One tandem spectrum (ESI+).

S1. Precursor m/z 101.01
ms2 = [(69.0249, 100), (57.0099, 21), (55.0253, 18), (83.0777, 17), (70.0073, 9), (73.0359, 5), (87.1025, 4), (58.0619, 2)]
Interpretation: Reads as inorganic or metal-containing ion. A better scan would help confirm this. Elutes at 1.6 min.

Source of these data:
Acquired on: LTQ Orbitrap Velos (Thermo Scientific)
Preparation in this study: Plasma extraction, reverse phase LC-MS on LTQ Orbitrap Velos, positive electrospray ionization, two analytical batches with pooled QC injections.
Run type: pooled QC
Title: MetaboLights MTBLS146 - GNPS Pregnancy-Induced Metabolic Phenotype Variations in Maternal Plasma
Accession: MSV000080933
